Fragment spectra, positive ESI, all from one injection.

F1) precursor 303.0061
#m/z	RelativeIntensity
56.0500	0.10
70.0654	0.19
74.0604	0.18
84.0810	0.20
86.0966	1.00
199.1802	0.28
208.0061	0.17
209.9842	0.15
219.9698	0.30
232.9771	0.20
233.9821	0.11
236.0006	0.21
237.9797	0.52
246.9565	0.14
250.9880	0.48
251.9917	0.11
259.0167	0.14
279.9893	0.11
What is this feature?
Probably not a sample metabolite as such: iron adduct ion, FeC12H11N2O4+. RT = 1.5 min

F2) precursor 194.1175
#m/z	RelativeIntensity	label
58.0656	0.19	C3H8N+
58.9782	0.01
70.0655	0.01
86.9238	0.01
88.1239	0.01
107.0490	0.02
135.0443	0.66	C8H7O2+ loss of C3H9N
136.0478	0.02
170.9138	0.01
188.9246	0.06
194.1178	1.00	C11H16NO2+ (precursor)
Identity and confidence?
Tentatively (4-carboxyphenyl)methyl-trimethylazanium, C[N+](C)(C)Cc1ccc(C(=O)O)cc1 (C11H16NO2, [M]+). RT = 1.5 min.
Candidates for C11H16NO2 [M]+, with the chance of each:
  (4-carboxyphenyl)methyl-trimethylazanium, C[N+](C)(C)Cc1ccc(C(=O)O)cc1, p=57%
  (3-carboxyphenyl)methyl-trimethylazanium, C[N+](C)(C)Cc1cccc(C(=O)O)c1, p=6%
  none of these, p=37%

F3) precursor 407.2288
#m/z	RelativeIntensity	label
70.0654	0.38	C4H8N+
72.0810	0.10	C4H10N+
84.0446	0.13	C4H6NO+
84.0809	0.28	C5H10N+
86.0965	1.00	C5H12N+
102.0550	0.08	C4H8NO2+
110.0715	0.33	C5H8N3+
120.0809	0.69	C8H10N+
129.1021	0.13	C6H13N2O+
130.0506	0.41	C5H8NO3+
147.0767	0.71	C5H11N2O3+
147.1134	0.06	C6H15N2O2+
150.1112	0.06
155.0813	0.07	C7H11N2O2+
233.1652	0.26	C14H21N2O+
294.1455	0.11	C14H20N3O4+
355.1254	0.07
407.2310	0.08	C20H31N4O5+ (precursor)
Identity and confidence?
Tentatively Leu-Phe-Gln, CC(C)CC(N)C(=O)NC(Cc1ccccc1)C(=O)NC(CCC(N)=O)C(=O)O or a related isomer (C20H30N4O5, [M+H]+). Class: Polypeptides. RT = 1.5 min.
Candidates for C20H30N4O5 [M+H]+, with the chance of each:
  Leu-Phe-Gln, CC(C)CC(N)C(=O)NC(Cc1ccccc1)C(=O)NC(CCC(N)=O)C(=O)O, p=21%
  Ile-Phe-Gln, CCC(C)C(N)C(=O)NC(Cc1ccccc1)C(=O)NC(CCC(N)=O)C(=O)O, p=18%
  none of these, p=61%

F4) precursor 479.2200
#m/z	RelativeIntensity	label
70.0654	0.20	C4H8N+
72.0813	0.07	C4H10N+
84.0445	0.09	C4H6NO+
86.0966	1.00	C5H12N+
87.0555	0.07	C3H7N2O+
101.0711	0.10	C4H9N2O+
102.0552	0.22	C4H8NO2+
104.0531	0.18
110.0714	0.36	C5H8N3+
120.0811	0.08	C8H10N+
147.0768	0.07	C5H11N2O3+
150.0587	0.24
167.0819	0.19	C8H11N2O2+
183.1134	0.10	C9H15N2O2+
201.1237	0.07	C9H17N2O3+
213.0870	0.08
217.0824	0.16	C8H13N2O5+
261.0906	0.33
Identity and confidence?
Best ion formula, uncertain: C19H32N6NaO7+. This ion alone may not settle the call. RT = 1.5 min

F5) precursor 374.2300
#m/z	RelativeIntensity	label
70.0655	0.09	C4H8N+
72.0812	0.07	C4H10N+
84.0447	0.04
84.0809	0.09	C5H10N+
86.0966	1.00	C5H12N+
87.1000	0.03
102.0552	0.03
110.0714	0.07	C5H8N3+
129.1023	0.09	C6H13N2O+
130.0864	0.03
147.1131	0.03
148.0610	0.08	C5H10NO4+
196.1451	0.04	C10H18N3O+
197.1284	0.02
199.1807	0.32	C11H23N2O+
201.1241	0.03
227.1756	0.12	C12H23N2O2+
261.1443	0.08	C11H21N2O5+
What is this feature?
Tentatively Ile-Ile-Glu, CCC(C)C(N)C(=O)NC(C(=O)NC(CCC(=O)O)C(=O)O)C(C)CC or a related isomer (C17H31N3O6, [M+H]+). RT = 1.5 min.
Candidates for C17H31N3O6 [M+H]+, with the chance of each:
  Ile-Ile-Glu, CCC(C)C(N)C(=O)NC(C(=O)NC(CCC(=O)O)C(=O)O)C(C)CC, p=16%
  Leu-Leu-Glu, CC(C)CC(N)C(=O)NC(CC(C)C)C(=O)NC(CCC(=O)O)C(=O)O, p=10%
  Ile-Leu-Glu, CCC(C)C(N)C(=O)NC(CC(C)C)C(=O)NC(CCC(=O)O)C(=O)O, p=7%
  Leu-Ile-Glu, CCC(C)C(NC(=O)C(N)CC(C)C)C(=O)NC(CCC(=O)O)C(=O)O, p=5%
  none of these, p=62%

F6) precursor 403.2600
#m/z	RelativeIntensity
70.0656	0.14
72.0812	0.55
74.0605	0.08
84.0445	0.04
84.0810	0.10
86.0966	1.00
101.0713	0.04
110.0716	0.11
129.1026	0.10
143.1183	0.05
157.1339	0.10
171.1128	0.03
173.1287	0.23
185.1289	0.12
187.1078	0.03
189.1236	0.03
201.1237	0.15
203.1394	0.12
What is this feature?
Ranked ion formulas (unconfirmed): C23H35N2O4+ (92% of fragment height). By mass alone: 157.1339 C8H17N2O+, 129.1026 C6H13N2O+, 86.0966 C5H12N+, 84.0810 C5H10N+, 74.0605 C3H8NO+, 72.0812 C4H10N+, 70.0656 C4H8N+. RT = 1.5 min

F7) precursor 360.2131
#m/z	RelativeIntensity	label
69.0704	0.04
70.0656	0.06	C4H8N+
72.0811	0.68	C4H10N+
84.0445	0.20	C4H6NO+
86.0966	1.00	C5H12N+
102.0550	0.18	C4H8NO2+
110.0714	0.04	C5H8N3+
118.0864	0.86	C5H12NO2+
129.0660	0.32	C5H9N2O2+
129.1024	0.04	C6H13N2O+
170.1182	0.10	C9H16NO2+
182.1289	0.04
183.1129	0.04
197.1288	0.76	C10H17N2O2+
215.1394	0.94	C10H19N2O3+
216.1433	0.04
225.1239	0.14	C11H17N2O3+
243.1342	0.12	C11H19N2O4+
What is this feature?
Tentatively Glu-Ile-Val, CCC(C)C(NC(=O)C(N)CCC(=O)O)C(=O)NC(C(=O)O)C(C)C or a related isomer (C16H29N3O6, [M+H]+). RT = 1.6 min.
Candidates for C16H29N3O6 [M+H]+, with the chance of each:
  Glu-Ile-Val, CCC(C)C(NC(=O)C(N)CCC(=O)O)C(=O)NC(C(=O)O)C(C)C, p=34%
  Glu-Leu-Val, CC(C)CC(NC(=O)C(N)CCC(=O)O)C(=O)NC(C(=O)O)C(C)C, p=9%
  none of these, p=57%

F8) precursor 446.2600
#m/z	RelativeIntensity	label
60.0450	0.08	C2H6NO+
70.0654	0.25	C4H8N+
72.0812	0.66	C4H10N+
74.0604	0.08	C3H8NO+
78.9343	0.06
84.0445	0.12	C4H6NO+
86.0967	1.00	C5H12N+
99.9867	0.06
136.8676	0.07
173.1286	0.15	C8H17N2O2+
201.1229	0.13	C9H17N2O3+
216.0979	0.11	C8H14N3O4+
234.1466	0.06
237.1220	0.06
Best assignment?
Likely formula C19H35N5O7 ([M+H]+, ion C19H36N5O7+). This scan alone may not settle the call. RT = 1.6 min.
Candidates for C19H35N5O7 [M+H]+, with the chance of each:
  CC(C)CC(NC(=O)C(CO)NC(=O)C(CCC(N)=O)NC(=O)C(N)C(C)C)C(=O)O (in silico), p=8%
  CCC(C)C(NC(=O)C(CO)NC(=O)C(CCC(N)=O)NC(=O)C(N)C(C)C)C(=O)O (in silico), p=4%
  none of these, p=88%

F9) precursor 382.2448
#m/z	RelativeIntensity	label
56.0501	0.03
70.0655	0.21	C4H8N+
72.0812	0.31	C4H10N+
84.0445	0.03
84.0809	0.05	C5H10N+
86.0966	0.30	C5H12N+
104.0525	0.03
110.0714	1.00	C5H8N3+
120.0811	0.06	C8H10N+
136.0764	0.05	C8H10NO+
138.0661	0.10	C6H8N3O+
147.1128	0.03
156.0773	0.12	C6H10N3O2+
178.1339	0.11	C10H16N3+
223.1557	0.48	C11H19N4O+
251.1505	0.37	C12H19N4O2+
283.1260	0.11
382.2472	0.10	C18H32N5O4+ (precursor)
Identity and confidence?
Tentatively CCC(C)C(NC(=O)C(Cc1cnc[nH]1)NC(=O)C(N)CC(C)C)C(=O)O or a related isomer (C18H31N5O4, [M+H]+). Class: Polypeptides. RT = 1.6 min

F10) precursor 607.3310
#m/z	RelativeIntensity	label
72.0811	1.00	C4H10N+
73.0465	0.05
74.0605	0.12	C3H8NO+
86.0967	0.42	C5H12N+
95.8887	0.05
95.9975	0.05
104.0529	0.08
171.0765	0.25	C7H11N2O3+
173.1280	0.09	C8H17N2O2+
189.0864	0.13
193.2012	0.06
201.1239	0.06	C9H17N2O3+
207.0986	0.08
215.1392	0.11	C10H19N2O3+
225.1233	0.07	C11H17N2O3+
270.1449	0.53	C12H20N3O4+
288.1551	0.30	C12H22N3O5+
557.7280	0.06
Identity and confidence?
Likely formula C25H46N6O11 ([M+H]+, ion C25H47N6O11+). RT = 1.6 min

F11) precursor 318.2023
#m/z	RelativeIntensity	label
60.0449	0.14	C2H6NO+
70.0656	0.12	C4H8N+
72.0812	0.28	C4H10N+
84.0811	0.05	C5H10N+
86.0965	0.52	C5H12N+
87.0555	0.07	C3H7N2O+
110.0715	0.05	C5H8N3+
128.1069	0.12	C7H14NO+
129.1022	0.04	C6H13N2O+
159.1134	0.38	C7H15N2O2+
173.1288	1.00	C8H17N2O2+
187.1079	0.07	C8H15N2O3+
188.0697	0.05
201.1238	0.18	C9H17N2O3+
231.0758	0.05
259.1194	0.11
277.1295	0.48
302.1239	0.30
Identity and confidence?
Tentatively Ser-Val-Leu, CC(C)CC(NC(=O)C(NC(=O)C(N)CO)C(C)C)C(=O)O or a related isomer (C14H27N3O5, [M+H]+). Class: Carboxylic acids and derivatives. RT = 1.6 min.
Candidates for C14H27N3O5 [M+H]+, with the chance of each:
  Ser-Val-Ile, CCC(C)C(NC(=O)C(NC(=O)C(N)CO)C(C)C)C(=O)O, p=20%
  Ser-Val-Leu, CC(C)CC(NC(=O)C(NC(=O)C(N)CO)C(C)C)C(=O)O, p=15%
  Ser-Leu-Val, CC(C)CC(NC(=O)C(N)CO)C(=O)NC(C(=O)O)C(C)C, p=7%
  none of these, p=58%

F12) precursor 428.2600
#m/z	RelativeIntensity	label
70.0655	1.00	C4H8N+
72.0811	0.54	C4H10N+
84.0812	0.25	C5H10N+
86.0968	0.08	C5H12N+
110.0713	0.07	C5H8N3+
112.0867	0.07	C5H10N3+
115.0869	0.07	C5H11N2O+
116.0707	0.20	C5H10NO2+
129.1026	0.09	C6H13N2O+
136.0760	0.18	C8H10NO+
172.1083	0.10	C7H14N3O2+
215.1393	0.20	C10H19N2O3+
229.1550	0.20	C11H21N2O3+
283.2591	0.05
296.1710	0.09	C13H22N5O3+
313.1974	0.21	C13H25N6O3+
331.2083	0.11	C13H27N6O4+ loss of C5H7NO
428.2621	0.99	C18H34N7O5+ (precursor)
What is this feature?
Likely formula C18H33N7O5 ([M+H]+, ion C18H34N7O5+). RT = 1.6 min.
Candidates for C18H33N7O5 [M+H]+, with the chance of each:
  CC(C)C(N)C(=O)NCC(=O)NC(CCCNC(=N)N)C(=O)N1CCCC1C(=O)O (in silico), p=10%
  none of these, p=90%

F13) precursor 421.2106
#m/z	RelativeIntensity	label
70.0654	0.30	C4H8N+
72.0812	0.14	C4H10N+
74.0604	0.11	C3H8NO+
84.0448	0.10	C4H6NO+
84.0810	0.11	C5H10N+
86.0966	1.00	C5H12N+
102.0551	0.07	C4H8NO2+
104.0531	0.09	C4H10NS+
110.0714	0.41	C5H8N3+
129.1018	0.11	C6H13N2O+
142.1232	0.09	C8H16NO+
150.0586	0.13	C5H12NO2S+
159.0769	0.08	C6H11N2O3+
187.1441	0.15	C9H19N2O2+
207.0797	0.13	C7H15N2O3S+
215.1391	0.09	C10H19N2O3+
239.9666	0.07
374.8529	0.07
What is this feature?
Best ion formula, uncertain: C17H33N4O6S+. RT = 1.7 min

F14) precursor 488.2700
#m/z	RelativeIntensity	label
70.0656	0.29	C4H8N+
72.0812	0.62	C4H10N+
84.0810	0.27	C5H10N+
86.0966	1.00	C5H12N+
102.0551	0.13	C4H8NO2+
110.0713	0.09	C5H8N3+
129.1023	0.14	C6H13N2O+
147.1140	0.08	C6H15N2O2+
152.0571	0.10	C5H6N5O+
171.1126	0.07	C8H15N2O2+
199.1823	0.08
201.1239	0.12	C9H17N2O3+
215.1396	0.10	C10H19N2O3+
228.1353	0.08	C10H18N3O3+
229.1194	0.08	C10H17N2O4+
242.1508	0.11	C11H20N3O3+
243.1338	0.11	C11H19N2O4+
260.1604	0.08	C11H22N3O4+
What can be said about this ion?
Best ion formula, uncertain: C21H38N5O8+. RT = 1.7 min

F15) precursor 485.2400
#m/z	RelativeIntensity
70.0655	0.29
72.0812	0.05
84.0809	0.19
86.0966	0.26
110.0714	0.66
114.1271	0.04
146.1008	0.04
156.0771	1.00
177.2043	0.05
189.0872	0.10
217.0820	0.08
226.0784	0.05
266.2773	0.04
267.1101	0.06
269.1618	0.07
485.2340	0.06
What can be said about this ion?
Ranked ion formulas (unconfirmed): C25H33N4O6+ (85% of fragment height). By mass alone: 156.0771 C6H10N3O2+, 110.0714 C5H8N3+, 86.0966 C5H12N+, 84.0809 C5H10N+, 72.0812 C4H10N+, 70.0655 C4H8N+. RT = 1.7 min

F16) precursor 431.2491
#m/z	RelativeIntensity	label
70.0655	0.12	C4H8N+
72.0811	0.38	C4H10N+
84.0446	0.09	C4H6NO+
84.0809	0.08	C5H10N+
86.0966	1.00	C5H12N+
102.0550	0.06	C4H8NO2+
110.0715	0.06	C5H8N3+
129.1024	0.03
183.1129	0.03
185.1645	0.11	C10H21N2O+
187.0723	0.10	C7H11N2O4+
199.1803	0.12	C11H23N2O+
213.1605	0.08	C11H21N2O2+
215.1398	0.07	C10H19N2O3+
219.1344	0.07	C9H19N2O4+
227.1766	0.03
229.1187	0.07	C10H17N2O4+
243.1344	0.07	C11H19N2O4+
Which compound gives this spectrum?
Tentatively CCC(C)C(N)C(=O)NC(C)C(=O)NC(C(=O)NC(CCC(=O)O)C(=O)O)C(C)C or a related isomer (C19H34N4O7, [M+H]+). RT = 1.7 min

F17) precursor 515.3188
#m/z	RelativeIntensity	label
70.0656	0.13	C4H8N+
72.0811	1.00	C4H10N+
84.0809	0.07	C5H10N+
129.1022	0.14	C6H13N2O+
157.0974	0.08	C7H13N2O2+
171.1125	0.03
171.1492	0.40	C9H19N2O+
183.1127	0.06	C9H15N2O2+
189.1241	0.10	C8H17N2O3+
199.1442	0.28	C10H19N2O2+
225.1973	0.03
228.1346	0.27	C10H18N3O3+
270.1812	0.03
299.2087	0.09	C14H27N4O3+
317.1815	0.03
327.2028	0.27	C15H27N4O4+
398.2774	0.11	C19H36N5O4+
426.2730	0.10	C20H36N5O5+ loss of C3H7NO2
Annotation?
Likely formula C23H42N6O7 ([M+H]+, ion C23H43N6O7+). RT = 1.8 min.
Candidates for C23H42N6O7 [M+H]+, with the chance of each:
  CC(NC(=O)C(NC(=O)C(C)NC(=O)CNC(=O)C(NC(=O)C(N)C(C)C)C(C)C)C(C)C)C(=O)O (in silico), p=13%
  none of these, p=87%

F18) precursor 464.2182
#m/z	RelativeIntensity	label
70.0655	0.06	C4H8N+
86.0966	1.00	C5H12N+
87.0554	0.08	C3H7N2O+
115.0504	0.04	C4H7N2O2+
129.0661	0.04	C5H9N2O2+
150.0589	0.10	C5H12NO2S+
157.0612	0.10	C6H9N2O3+
173.1288	0.10	C8H17N2O2+
174.0874	0.13	C6H12N3O3+
184.0720	0.12	C7H10N3O3+
202.0826	0.19	C7H12N3O4+
226.1191	0.04	C10H16N3O3+
238.1183	0.07	C11H16N3O3+
263.1420	0.12	C11H23N2O3S+
279.1455	0.05
297.1553	0.15	C13H21N4O4+
298.1398	0.05	C13H20N3O5+
315.1668	0.16	C13H23N4O5+
Identity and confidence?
Likely formula C18H33N5O7S ([M+H]+, ion C18H34N5O7S+). RT = 1.8 min.
Candidates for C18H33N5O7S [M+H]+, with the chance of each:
  CCC(C)C(NC(=O)C(CO)NC(=O)C(N)CC(N)=O)C(=O)NC(CCSC)C(=O)O (in silico), p=10%
  CSCCC(NC(=O)C(CC(C)C)NC(=O)C(CO)NC(=O)C(N)CC(N)=O)C(=O)O (in silico), p=6%
  none of these, p=84%

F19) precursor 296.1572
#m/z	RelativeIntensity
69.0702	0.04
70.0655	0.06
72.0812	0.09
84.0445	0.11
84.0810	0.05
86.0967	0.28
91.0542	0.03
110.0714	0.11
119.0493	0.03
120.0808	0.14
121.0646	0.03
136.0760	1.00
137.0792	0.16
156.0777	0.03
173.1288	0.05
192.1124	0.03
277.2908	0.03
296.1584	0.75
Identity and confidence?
By mass alone: 110.0714 C5H8N3+, 86.0967 C5H12N+, 84.0810 C5H10N+, 84.0445 C4H6NO+, 72.0812 C4H10N+, 70.0655 C4H8N+. RT = 1.8 min

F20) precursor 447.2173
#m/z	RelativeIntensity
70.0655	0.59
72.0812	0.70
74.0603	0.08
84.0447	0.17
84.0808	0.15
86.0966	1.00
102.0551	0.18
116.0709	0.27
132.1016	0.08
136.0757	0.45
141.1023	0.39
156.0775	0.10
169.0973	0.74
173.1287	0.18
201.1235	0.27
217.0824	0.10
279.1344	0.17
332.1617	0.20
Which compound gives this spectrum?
Ranked ion formulas (unconfirmed): C20H35N2O7S+ (97% of fragment height). By mass alone: 116.0709 C5H10NO2+, 102.0551 C4H8NO2+, 86.0966 C5H12N+, 84.0808 C5H10N+, 84.0447 C4H6NO+, 74.0603 C3H8NO+, 72.0812 C4H10N+, 70.0655 C4H8N+. RT = 1.8 min

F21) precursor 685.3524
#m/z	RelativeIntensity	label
80.1113	0.05
86.0966	0.25	C5H12N+
110.0713	0.39	C5H8N3+
136.0756	0.46	C8H10NO+
156.0770	1.00	C6H10N3O2+
159.0869	0.06
173.1287	0.25	C8H17N2O2+
201.1234	0.27	C9H17N2O3+
217.0830	0.08
269.1618	0.11	C12H21N4O3+
270.1471	0.07	C13H16N7+
394.1227	0.07
685.3566	0.14	C29H49N8O11+ (precursor)
What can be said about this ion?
Likely formula C29H48N8O11 ([M+H]+, ion C29H49N8O11+). RT = 1.8 min

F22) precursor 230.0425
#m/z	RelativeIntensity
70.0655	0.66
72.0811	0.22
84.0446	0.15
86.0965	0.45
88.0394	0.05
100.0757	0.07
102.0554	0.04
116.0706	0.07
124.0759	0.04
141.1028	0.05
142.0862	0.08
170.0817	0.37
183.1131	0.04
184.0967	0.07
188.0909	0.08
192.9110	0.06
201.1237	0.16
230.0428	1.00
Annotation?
Ion formula C10H9NNaO4+; adduct and structure open. This ion alone may not settle the call. RT = 1.8 min

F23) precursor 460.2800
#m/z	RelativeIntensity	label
70.0657	0.30	C4H8N+
72.0811	0.60	C4H10N+
84.0448	0.16	C4H6NO+
84.0809	0.17	C5H10N+
86.0966	1.00	C5H12N+
101.0711	0.05	C4H9N2O+
102.0555	0.06	C4H8NO2+
110.0714	0.09	C5H8N3+
116.0707	0.05	C5H10NO2+
129.1025	0.07	C6H13N2O+
136.0761	0.07	C8H10NO+
185.1653	0.07	C10H21N2O+
187.1435	0.05	C9H19N2O2+
196.1448	0.05	C10H18N3O+
214.1543	0.06	C10H20N3O2+
215.1405	0.07	C10H19N2O3+
229.1550	0.05	C11H21N2O3+
373.2868	0.05
Best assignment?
Likely formula C20H37N5O7 ([M+H]+, ion C20H38N5O7+). RT = 1.8 min

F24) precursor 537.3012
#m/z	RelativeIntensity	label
70.0654	0.19	C4H8N+
72.0811	0.07	C4H10N+
86.0967	0.22	C5H12N+
104.0534	0.09
110.0712	0.05	C5H8N3+
120.0812	0.07	C8H10N+
121.1465	0.04
136.0754	0.08	C8H10NO+
193.8832	0.05
196.9676	0.04
224.0779	0.04
321.1905	0.05
346.9801	0.05
367.1944	0.52
420.2595	0.16
466.2643	0.47	C20H37N5NaO6+ loss of C3H5NO
515.9896	0.05
537.3019	1.00	C23H42N6NaO7+ (precursor)
Best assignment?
Likely formula C23H42N6O7 ([M+Na]+, ion C23H42N6NaO7+). This scan alone may not settle the call. RT = 1.8 min

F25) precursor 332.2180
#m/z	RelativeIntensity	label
58.0655	0.02
70.0654	0.03
72.0811	0.17	C4H10N+
74.0604	0.09	C3H8NO+
84.0446	0.05	C4H6NO+
86.0966	0.12	C5H12N+
101.0710	0.16	C4H9N2O+
110.0714	0.02
128.1071	0.06	C7H14NO+
129.1023	0.07	C6H13N2O+
132.1020	0.02
155.1183	0.02
173.1287	1.00	C8H17N2O2+
174.1322	0.04
187.1443	0.19	C9H19N2O2+
201.1236	0.21	C9H17N2O3+
215.1395	0.03
231.1709	0.03
Which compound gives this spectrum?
Likely formula C15H29N3O5 ([M+H]+, ion C15H30N3O5+). RT = 1.8 min.
Candidates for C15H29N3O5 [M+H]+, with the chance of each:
  Thr-Val-Ile, CCC(C)C(NC(=O)C(NC(=O)C(N)C(C)O)C(C)C)C(=O)O, p=19%
  Thr-Val-Leu, CC(C)CC(NC(=O)C(NC(=O)C(N)C(C)O)C(C)C)C(=O)O, p=17%
  none of these, p=64%

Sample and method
Species: Mus musculus
MS platform: Q Exactive
Method: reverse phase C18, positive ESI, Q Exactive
Material: colon
Extract: methanol-water (1:1)
Dataset: ABX 3D Mouse Plates 1-16
